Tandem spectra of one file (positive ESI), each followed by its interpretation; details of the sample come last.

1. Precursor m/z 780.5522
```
81.070 5 = C6H9+,
86.097 34 = C5H12N+,
95.086 6 = C7H11+,
125.000 5 = C2H6O4P+,
146.982 58,
184.074 100 = C5H15NO4P+,
597.486 6 = C32H70O7P+
```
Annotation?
A weak lead: PC 36:5, C44H78NO8P, [M+H]+. Observed at 464 s.

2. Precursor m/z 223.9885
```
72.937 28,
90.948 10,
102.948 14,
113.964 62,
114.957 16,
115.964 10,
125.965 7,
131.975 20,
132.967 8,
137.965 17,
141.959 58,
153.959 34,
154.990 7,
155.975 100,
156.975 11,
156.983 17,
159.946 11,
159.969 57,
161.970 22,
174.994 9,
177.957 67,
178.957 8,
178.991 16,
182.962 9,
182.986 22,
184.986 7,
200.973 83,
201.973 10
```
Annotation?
Likely inorganic or metal-containing ion. Observed at 463 s.

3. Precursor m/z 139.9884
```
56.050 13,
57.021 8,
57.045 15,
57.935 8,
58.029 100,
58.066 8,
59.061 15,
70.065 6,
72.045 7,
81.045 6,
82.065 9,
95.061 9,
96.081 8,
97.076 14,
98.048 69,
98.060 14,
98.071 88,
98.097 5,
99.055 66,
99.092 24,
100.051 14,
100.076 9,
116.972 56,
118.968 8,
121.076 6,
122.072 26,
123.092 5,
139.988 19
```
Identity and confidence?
Likely inorganic or metal-containing ion. This scan alone may not settle the call. Observed at 458 s.

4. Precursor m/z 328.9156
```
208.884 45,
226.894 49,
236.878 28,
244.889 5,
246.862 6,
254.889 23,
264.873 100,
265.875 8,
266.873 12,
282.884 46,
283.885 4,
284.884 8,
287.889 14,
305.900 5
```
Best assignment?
Likely inorganic or metal-containing ion. Observed at 467 s.

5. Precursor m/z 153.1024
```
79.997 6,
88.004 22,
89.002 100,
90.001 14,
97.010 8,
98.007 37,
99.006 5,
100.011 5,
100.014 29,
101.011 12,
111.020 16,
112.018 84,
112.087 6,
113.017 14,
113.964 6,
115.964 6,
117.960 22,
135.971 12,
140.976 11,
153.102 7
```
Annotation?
Ion formula probably C8H13N2O+. This scan alone may not settle the call. Much of the strong signal is not assigned to this ion. Observed at 463 s.

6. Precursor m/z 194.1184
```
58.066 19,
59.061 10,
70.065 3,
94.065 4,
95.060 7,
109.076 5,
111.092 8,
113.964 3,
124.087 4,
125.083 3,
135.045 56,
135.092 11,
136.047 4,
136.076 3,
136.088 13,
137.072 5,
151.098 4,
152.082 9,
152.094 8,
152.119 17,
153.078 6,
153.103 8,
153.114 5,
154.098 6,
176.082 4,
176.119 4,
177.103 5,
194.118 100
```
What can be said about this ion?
Ion formula probably C11H16NO2+. Observed at 461 s.

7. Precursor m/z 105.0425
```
60.081 16,
64.016 100 = C2H3NNa+
```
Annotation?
Ion formula probably C4H6N2Na+. This scan alone may not settle the call. Observed at 462 s.

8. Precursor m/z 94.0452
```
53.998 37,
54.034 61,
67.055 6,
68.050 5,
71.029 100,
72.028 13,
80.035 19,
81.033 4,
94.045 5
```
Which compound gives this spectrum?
Unassigned. Observed at 467 s.

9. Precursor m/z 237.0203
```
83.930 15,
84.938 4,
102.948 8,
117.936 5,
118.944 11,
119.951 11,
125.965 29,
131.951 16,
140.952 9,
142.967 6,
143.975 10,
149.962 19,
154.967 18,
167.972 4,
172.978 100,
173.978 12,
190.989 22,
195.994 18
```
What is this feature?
Likely inorganic or metal-containing ion. Observed at 466 s.

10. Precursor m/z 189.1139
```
107.061 5 = C6H7N2+,
108.056 8 = C5H6N3+,
108.081 3 = C7H10N+,
109.076 6 = C6H9N2+,
121.076 3 = C7H9N2+,
121.967 20,
132.056 4 = C7H6N3+,
132.081 4 = C9H10N+,
133.076 3 = C8H9N2+,
144.983 7,
147.092 9 = C9H11N2+,
148.087 30 = C8H10N3+,
149.071 11,
149.083 21 = C7H9N4+,
149.108 11 = C9H13N2+,
150.066 3,
150.103 7 = C8H12N3+,
150.116 4,
151.111 5,
162.103 5 = C9H12N3+,
171.092 3,
172.087 36 = C10H10N3+,
173.083 22 = C9H9N4+,
173.091 4,
173.108 7,
174.103 3,
175.111 3,
189.114 100 = precursor
```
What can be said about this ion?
The ion is C10H13N4+. This scan alone may not settle the call. Observed at 461 s.

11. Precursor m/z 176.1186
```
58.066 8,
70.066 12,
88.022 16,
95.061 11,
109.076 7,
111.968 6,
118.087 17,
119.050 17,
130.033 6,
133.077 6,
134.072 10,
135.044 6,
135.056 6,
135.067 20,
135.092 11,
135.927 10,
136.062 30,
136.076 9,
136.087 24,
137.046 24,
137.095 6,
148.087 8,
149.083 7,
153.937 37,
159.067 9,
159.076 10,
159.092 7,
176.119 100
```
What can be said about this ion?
The ion is C10H14N3+. This scan alone may not settle the call. Observed at 464 s.

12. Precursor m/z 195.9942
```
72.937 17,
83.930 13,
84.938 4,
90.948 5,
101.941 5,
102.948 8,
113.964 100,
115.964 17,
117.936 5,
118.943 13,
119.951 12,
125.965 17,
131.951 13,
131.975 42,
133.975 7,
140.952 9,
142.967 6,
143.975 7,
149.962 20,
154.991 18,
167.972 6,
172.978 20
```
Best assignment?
Likely inorganic or metal-containing ion. Observed at 465 s.

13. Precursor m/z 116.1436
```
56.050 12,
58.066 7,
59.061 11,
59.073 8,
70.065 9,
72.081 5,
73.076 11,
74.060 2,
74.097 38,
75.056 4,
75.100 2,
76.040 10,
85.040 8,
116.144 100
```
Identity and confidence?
Ion formula probably C7H18N+. Observed at 463 s.

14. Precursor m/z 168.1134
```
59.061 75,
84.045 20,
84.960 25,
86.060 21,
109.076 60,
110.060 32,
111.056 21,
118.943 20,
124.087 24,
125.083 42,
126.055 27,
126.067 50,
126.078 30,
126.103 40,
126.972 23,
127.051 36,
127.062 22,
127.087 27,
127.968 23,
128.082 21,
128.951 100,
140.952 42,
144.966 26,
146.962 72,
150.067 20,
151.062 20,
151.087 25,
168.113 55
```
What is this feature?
The ion is C8H14N3O+. This scan alone may not settle the call. Observed at 464 s.

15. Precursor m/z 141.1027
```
58.066 20 = C3H8N+,
59.061 100 = C2H7N2+,
60.045 17 = C2H6NO+,
70.013 6,
74.097 15 = C4H12N+,
75.100 8,
79.018 30,
82.065 15 = C5H8N+,
83.049 9 = C5H7O+,
83.061 5 = C4H7N2+,
84.081 8 = C5H10N+,
88.023 15,
98.071 7,
99.055 5 = C4H7N2O+,
99.092 61 = C5H11N2+,
100.076 15 = C5H10NO+,
100.095 5,
100.112 5,
101.071 44 = C4H9N2O+,
101.108 7,
102.034 4,
116.972 6,
118.968 14,
141.103 49 = precursor
```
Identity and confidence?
Ion formula probably C7H13N2O+. Observed at 463 s.

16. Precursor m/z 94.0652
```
53.039 1 = C4H5+,
53.998 7,
54.034 13 = C3H4N+,
67.055 1 = C5H7+,
68.050 1 = C4H6N+,
71.029 2,
94.065 100 = precursor
```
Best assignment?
Ion formula probably C6H8N+. Observed at 464 s.

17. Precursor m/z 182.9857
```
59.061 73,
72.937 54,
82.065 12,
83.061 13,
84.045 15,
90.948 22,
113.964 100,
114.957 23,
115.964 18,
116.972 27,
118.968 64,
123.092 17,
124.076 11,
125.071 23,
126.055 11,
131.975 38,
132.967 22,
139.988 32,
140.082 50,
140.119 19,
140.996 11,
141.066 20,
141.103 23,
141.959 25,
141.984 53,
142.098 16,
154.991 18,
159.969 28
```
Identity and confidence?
Likely inorganic or metal-containing ion. This scan alone may not settle the call. Observed at 460 s.

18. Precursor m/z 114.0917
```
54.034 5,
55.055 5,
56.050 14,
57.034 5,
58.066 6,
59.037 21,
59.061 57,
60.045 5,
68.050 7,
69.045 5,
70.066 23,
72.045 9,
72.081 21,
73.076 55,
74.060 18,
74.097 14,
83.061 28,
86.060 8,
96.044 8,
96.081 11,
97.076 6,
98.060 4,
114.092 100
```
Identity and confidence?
C6H12NO+; most likely C6H11NO as [M+H]+. No structure assigned. Observed at 457 s.

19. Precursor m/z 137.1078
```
56.050 2 = C3H6N+,
57.045 4 = C2H5N2+,
59.061 1 = C2H7N2+,
68.050 1 = C4H6N+,
69.045 1 = C3H5N2+,
70.065 2 = C4H8N+,
79.054 1 = C6H7+,
80.050 3 = C5H6N+,
82.065 1 = C5H8N+,
83.061 1 = C4H7N2+,
94.065 2 = C6H8N+,
95.060 4 = C5H7N2+,
96.044 1,
96.056 1,
96.068 2,
96.081 5 = C6H10N+,
97.076 13 = C5H9N2+,
98.060 2,
98.071 4,
109.076 7 = C6H9N2+,
110.071 2,
110.080 2,
111.056 1,
111.092 2 = C6H11N2+,
119.061 2,
120.056 1,
121.076 9 = C7H9N2+,
137.108 100 = precursor
```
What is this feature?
Ion formula probably C8H13N2+. Observed at 461 s.

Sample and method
Organism or sample type: Mus musculus
Acquired on: Q-Exactive
Study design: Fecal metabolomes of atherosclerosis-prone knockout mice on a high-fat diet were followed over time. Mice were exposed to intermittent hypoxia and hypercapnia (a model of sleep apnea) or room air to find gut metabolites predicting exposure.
Material: feces
Study: assorted dataset
Accession: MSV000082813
